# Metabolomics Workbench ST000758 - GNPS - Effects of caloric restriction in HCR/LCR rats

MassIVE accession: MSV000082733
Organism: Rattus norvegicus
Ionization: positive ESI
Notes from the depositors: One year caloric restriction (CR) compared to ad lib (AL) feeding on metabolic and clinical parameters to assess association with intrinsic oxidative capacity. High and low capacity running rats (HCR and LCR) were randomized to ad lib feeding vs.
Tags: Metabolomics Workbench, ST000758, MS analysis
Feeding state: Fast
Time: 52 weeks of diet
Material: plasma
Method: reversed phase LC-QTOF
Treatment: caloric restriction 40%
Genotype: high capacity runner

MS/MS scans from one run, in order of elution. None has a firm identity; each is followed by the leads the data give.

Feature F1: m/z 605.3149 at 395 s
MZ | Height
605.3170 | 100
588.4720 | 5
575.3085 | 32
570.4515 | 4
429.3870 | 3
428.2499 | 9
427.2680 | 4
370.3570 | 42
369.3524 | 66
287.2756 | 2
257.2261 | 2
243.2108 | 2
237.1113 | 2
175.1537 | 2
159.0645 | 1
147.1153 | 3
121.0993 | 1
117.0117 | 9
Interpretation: Losses from the precursor: CH2O to 575.3085. Best ion formula, uncertain: C33H51O6P2+. This spectrum alone may not be enough to confirm it.
Possible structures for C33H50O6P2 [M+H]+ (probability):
  Bis (2,4-di-tert-butylphenyl) pentaerythritol diphosphite, CC(C)(C)c1ccc(OP2OCC3(CO2)COP(Oc2ccc(C(C)(C)C)cc2C(C)(C)C)OC3)c(C(C)(C)C)c1 0.43
  not listed 0.57

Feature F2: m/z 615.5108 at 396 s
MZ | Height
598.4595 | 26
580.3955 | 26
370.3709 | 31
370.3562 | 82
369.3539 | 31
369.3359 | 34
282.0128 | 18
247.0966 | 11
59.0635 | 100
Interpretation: Best ion formula, uncertain: C38H67N2O4+. This ion alone may not settle the call.

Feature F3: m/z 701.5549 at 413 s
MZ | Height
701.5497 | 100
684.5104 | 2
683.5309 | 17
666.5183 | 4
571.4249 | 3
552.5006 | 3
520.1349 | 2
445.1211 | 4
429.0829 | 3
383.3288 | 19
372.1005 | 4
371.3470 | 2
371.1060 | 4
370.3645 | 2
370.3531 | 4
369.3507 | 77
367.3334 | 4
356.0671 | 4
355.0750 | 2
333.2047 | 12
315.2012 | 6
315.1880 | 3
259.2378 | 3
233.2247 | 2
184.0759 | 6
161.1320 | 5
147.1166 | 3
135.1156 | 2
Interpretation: Ranked ion formulas (unconfirmed): C39H78N2O6P+ 0.10.

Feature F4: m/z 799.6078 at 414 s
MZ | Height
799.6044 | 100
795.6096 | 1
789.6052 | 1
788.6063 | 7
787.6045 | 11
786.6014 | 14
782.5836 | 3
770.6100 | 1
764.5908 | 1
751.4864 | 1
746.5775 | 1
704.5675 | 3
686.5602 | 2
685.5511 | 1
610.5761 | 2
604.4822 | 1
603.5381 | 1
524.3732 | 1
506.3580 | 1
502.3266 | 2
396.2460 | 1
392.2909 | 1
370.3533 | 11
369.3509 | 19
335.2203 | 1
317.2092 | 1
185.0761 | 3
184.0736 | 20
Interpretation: Losses from the precursor: NH3 to 782.5836. Best ion formula, uncertain: C45H85NO8P+. What was isolated is the M+1 isotope of that ion.

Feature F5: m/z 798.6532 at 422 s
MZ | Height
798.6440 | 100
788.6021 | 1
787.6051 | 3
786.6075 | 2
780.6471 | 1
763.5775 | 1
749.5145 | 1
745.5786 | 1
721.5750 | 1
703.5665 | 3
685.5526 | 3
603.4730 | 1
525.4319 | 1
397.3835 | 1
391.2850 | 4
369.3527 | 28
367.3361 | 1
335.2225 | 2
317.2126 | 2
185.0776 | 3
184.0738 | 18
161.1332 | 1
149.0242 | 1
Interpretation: A weak lead: SM 41:3;O2, C46H89N2O6P, [M+H]+. What was isolated is the M+1 isotope of that ion.

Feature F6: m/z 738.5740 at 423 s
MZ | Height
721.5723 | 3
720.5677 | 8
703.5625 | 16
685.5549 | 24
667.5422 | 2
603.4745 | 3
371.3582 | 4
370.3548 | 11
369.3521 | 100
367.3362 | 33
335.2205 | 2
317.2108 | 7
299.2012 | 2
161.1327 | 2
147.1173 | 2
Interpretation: Best ion formula, uncertain: C47H77O6+. What was isolated is the M+1 isotope of that ion.

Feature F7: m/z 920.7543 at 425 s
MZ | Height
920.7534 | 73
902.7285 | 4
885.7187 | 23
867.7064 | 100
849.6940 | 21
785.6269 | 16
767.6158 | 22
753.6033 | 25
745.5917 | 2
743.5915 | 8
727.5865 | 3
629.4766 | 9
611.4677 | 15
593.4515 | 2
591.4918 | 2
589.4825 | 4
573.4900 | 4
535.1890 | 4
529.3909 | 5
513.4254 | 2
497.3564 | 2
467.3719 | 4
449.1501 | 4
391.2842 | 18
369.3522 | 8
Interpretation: Losses from the precursor: H2O + NH3 to 885.7187. Best ion formula, uncertain: C55H102NO9+.

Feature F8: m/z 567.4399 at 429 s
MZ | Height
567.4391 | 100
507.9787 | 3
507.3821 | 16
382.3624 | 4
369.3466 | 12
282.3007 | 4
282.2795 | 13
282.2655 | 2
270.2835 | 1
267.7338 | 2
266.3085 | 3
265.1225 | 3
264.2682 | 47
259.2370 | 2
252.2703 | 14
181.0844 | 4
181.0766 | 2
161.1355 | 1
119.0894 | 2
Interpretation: Best ion formula, uncertain: C35H60NaO4+. This ion alone may not settle the call.

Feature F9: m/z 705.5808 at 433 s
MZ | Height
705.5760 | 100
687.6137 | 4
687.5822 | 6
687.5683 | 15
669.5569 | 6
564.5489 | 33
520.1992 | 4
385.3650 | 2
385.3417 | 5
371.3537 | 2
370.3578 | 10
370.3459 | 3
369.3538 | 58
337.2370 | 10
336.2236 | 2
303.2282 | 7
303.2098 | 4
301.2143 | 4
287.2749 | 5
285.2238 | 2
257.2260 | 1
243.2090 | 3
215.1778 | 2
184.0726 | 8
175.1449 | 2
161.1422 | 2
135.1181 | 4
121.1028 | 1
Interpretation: Fragments with one fitting formula: 135.1181 C10H15+. Ranked ion formulas (unconfirmed): C42H77N2O6+ 0.09.

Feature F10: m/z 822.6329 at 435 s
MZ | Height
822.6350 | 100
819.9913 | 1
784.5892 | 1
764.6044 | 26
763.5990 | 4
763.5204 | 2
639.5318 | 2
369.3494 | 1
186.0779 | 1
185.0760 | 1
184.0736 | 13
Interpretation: Fragment formulas: 763.5990 C46H84O6P+, 184.0736 C5H15NO4P+. Likely the lipid PC O-40:5 (C48H88NO7P, [M+H]+).

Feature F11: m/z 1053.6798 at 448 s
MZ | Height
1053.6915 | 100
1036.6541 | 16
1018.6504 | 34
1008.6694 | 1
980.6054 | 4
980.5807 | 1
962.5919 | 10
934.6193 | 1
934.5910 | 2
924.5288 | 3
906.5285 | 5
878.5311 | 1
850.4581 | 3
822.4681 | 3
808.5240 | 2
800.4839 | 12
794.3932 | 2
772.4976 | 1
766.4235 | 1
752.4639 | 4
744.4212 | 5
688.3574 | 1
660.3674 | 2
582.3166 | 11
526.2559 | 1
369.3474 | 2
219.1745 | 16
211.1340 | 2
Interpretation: Losses from the precursor: NH3 to 1036.6541, H2O + NH3 to 1018.6504.

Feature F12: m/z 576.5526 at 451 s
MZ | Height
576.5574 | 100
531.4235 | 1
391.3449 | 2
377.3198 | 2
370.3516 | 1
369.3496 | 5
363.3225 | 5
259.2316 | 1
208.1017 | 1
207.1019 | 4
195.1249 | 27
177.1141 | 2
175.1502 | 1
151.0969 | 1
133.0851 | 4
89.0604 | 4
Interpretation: Ion C34H74NO5+, likely [M+NH4]+ of C34H70O5; structure open.

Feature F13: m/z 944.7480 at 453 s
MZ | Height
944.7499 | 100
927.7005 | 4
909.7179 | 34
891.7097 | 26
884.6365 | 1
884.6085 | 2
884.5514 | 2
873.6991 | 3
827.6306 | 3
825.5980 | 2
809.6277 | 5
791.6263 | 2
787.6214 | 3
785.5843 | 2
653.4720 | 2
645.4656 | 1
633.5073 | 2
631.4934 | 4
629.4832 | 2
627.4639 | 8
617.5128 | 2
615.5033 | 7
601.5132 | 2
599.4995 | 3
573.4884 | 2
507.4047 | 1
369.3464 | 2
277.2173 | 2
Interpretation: Losses from the precursor: H2O + NH3 to 909.7179. Best ion formula, uncertain: C57H102NO9+.

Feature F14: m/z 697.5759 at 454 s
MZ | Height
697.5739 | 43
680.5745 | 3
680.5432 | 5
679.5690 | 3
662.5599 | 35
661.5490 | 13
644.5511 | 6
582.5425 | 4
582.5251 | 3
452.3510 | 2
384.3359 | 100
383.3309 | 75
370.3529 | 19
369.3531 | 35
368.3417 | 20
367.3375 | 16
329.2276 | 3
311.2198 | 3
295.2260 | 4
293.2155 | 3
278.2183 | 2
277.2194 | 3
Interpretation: Ranked ion formulas (unconfirmed): C40H77N2O7+ 0.29.

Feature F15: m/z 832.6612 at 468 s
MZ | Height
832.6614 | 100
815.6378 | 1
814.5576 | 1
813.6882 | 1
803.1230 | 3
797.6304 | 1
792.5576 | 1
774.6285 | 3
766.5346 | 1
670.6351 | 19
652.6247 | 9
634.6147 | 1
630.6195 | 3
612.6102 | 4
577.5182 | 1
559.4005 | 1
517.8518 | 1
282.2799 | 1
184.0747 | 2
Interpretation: Likely the lipid HexCer 42:2;O2 (C48H91NO8, [M+Na]+). This ion alone may not settle the call.

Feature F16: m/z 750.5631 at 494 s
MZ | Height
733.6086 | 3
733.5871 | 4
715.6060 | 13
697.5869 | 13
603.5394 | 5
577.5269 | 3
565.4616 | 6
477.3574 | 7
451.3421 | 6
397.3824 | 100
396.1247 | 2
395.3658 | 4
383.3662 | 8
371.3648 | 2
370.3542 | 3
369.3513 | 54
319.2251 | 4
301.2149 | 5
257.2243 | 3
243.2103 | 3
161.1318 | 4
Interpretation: Ranked ion formulas (unconfirmed): C42H76N3O8+ 0.22.

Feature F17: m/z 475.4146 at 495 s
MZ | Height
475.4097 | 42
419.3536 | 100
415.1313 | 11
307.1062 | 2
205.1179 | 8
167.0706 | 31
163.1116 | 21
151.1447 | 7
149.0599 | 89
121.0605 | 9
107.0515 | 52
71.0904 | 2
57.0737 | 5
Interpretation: Losses from the precursor: C4H8 to 419.3536. Tentatively octadecyl 3-(3-tert-butyl-4-hydroxyphenyl)propanoate, CCCCCCCCCCCCCCCCCCOC(=O)CCc1ccc(O)c(C(C)(C)C)c1 or a related isomer (C31H54O3, [M+H]+). Class: Fatty Acyls.
Possible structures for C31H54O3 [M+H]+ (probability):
  octadecyl 3-(3-tert-butyl-4-hydroxyphenyl)propanoate, CCCCCCCCCCCCCCCCCCOC(=O)CCc1ccc(O)c(C(C)(C)C)c1 0.58
  tetradecyl 3-(3,5-ditert-butyl-4-hydroxyphenyl)propanoate, CCCCCCCCCCCCCCOC(=O)CCc1cc(C(C)(C)C)c(O)c(C(C)(C)C)c1 0.06
  octadecan-2-yl 3-(3-tert-butyl-4-hydroxyphenyl)propanoate, CCCCCCCCCCCCCCCCC(C)OC(=O)CCc1ccc(O)c(C(C)(C)C)c1 0.04
  octadecyl 3-(2-tert-butyl-4-hydroxyphenyl)propanoate, CCCCCCCCCCCCCCCCCCOC(=O)CCc1ccc(O)cc1C(C)(C)C 0.04
  not listed 0.28

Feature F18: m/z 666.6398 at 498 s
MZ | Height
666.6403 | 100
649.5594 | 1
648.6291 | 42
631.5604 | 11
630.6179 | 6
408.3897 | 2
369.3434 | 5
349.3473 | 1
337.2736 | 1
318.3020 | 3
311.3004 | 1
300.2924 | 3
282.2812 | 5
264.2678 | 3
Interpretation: Losses from the precursor: H2O to 648.6291, 2 H2O to 630.6179. Likely the lipid Cer 42:1;O3 (C42H83NO4, [M+H]+). A better scan would help confirm this.

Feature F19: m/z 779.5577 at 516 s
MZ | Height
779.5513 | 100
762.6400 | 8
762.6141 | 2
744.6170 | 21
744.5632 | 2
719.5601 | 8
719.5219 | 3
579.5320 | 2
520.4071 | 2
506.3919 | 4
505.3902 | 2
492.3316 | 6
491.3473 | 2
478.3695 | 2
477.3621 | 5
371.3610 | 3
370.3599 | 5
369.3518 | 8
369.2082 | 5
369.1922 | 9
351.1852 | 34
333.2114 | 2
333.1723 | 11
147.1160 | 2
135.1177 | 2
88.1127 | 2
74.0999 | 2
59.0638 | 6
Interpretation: Fragments with one fitting formula: 135.1177 C10H15+, 88.1127 C5H14N+.
